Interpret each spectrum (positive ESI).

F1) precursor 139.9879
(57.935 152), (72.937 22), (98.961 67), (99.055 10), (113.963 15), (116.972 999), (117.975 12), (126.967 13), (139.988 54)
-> Likely inorganic or metal-containing ion. Eluted at 323 s.

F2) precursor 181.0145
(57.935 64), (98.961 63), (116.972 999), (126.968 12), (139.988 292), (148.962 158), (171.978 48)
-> Likely inorganic or metal-containing ion. Eluted at 337 s.

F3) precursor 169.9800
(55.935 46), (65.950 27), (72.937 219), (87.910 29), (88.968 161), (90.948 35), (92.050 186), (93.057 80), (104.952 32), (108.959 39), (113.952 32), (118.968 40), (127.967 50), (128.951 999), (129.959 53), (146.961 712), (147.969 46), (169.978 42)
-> Likely inorganic or metal-containing ion. Eluted at 342 s.

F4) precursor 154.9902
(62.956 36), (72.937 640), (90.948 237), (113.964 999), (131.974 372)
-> Likely inorganic or metal-containing ion. Eluted at 343 s.

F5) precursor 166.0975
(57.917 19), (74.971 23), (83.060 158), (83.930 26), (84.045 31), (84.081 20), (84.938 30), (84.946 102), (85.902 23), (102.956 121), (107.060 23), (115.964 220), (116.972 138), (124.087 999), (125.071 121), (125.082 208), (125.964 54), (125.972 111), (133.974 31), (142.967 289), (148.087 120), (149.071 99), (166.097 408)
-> Likely formula C8H11N3O ([M+H]+, ion C8H12N3O+). Eluted at 344 s.
Assigned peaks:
  83.060 = C4H7N2+
  124.087 = C6H10N3+
  125.071 = C6H9N2O+
  148.087 = C8H10N3+
  149.071 = C8H9N2O+
  166.097 = C8H12N3O+ (precursor)

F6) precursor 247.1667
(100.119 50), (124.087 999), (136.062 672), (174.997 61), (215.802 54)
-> Likely formula C6H9N3 ([2M+H]+, ion C12H19N6+). Another ion of the same compound would help confirm this. Eluted at 344 s.
Assigned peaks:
  124.087 = C6H10N3+
  136.062 = C5H6N5+

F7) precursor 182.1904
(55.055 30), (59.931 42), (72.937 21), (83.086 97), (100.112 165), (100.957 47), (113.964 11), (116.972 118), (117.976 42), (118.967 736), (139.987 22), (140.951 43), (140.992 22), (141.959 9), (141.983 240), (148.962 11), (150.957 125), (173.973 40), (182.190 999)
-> Composition C12H24N+; not identified further. Some main peaks are unassigned, so the spectrum may be mixed. Eluted at 345 s.

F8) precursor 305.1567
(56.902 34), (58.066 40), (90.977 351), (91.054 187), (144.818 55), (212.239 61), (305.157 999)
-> Not annotated. Eluted at 345 s.

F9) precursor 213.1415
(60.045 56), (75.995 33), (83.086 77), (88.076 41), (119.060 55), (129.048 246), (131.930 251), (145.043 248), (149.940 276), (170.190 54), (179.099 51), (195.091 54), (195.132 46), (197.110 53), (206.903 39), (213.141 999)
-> Mass differences fit H2O to 195.132. Eluted at 345 s.

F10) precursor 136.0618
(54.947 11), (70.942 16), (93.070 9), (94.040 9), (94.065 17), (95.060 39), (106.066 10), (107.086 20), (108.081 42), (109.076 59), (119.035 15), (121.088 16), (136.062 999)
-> Composition C5H6N5+; not identified further. Eluted at 346 s.

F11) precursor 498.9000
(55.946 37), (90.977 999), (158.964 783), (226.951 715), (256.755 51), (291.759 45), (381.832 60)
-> Reads as salt cluster ion (C7H3O10F6Na6+). Eluted at 347 s.

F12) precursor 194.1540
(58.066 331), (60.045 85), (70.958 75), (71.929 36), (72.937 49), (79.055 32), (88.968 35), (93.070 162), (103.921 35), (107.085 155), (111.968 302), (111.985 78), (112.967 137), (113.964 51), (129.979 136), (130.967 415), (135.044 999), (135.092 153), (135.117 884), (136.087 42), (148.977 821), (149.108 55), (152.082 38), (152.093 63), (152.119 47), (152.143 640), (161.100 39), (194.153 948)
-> Likely formula C12H19NO ([M+H]+, ion C12H20NO+). Eluted at 348 s.

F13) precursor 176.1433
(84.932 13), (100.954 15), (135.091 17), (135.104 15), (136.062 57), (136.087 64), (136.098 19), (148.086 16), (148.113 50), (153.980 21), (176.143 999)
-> Ion formula probably C12H18N+. This scan alone may not settle the call. Eluted at 348 s.

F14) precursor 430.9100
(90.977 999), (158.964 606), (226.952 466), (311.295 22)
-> Likely inorganic or metal-containing ion. Eluted at 348 s.

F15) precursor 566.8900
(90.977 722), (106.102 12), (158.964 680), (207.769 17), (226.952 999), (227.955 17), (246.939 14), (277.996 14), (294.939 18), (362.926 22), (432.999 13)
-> Likely inorganic or metal-containing ion. Eluted at 349 s.

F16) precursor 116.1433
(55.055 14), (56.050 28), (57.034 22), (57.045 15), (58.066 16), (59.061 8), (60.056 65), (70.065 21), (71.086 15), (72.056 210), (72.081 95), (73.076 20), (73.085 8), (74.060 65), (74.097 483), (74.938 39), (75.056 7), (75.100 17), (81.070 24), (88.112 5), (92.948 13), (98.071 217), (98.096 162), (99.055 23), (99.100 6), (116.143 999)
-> Likely formula C7H17N ([M+H]+, ion C7H18N+). Eluted at 349 s.

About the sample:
Instrument: Q Exactive
Method: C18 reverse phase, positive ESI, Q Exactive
Run type: blank
Study: ABX 3D Mouse Plates 17-21
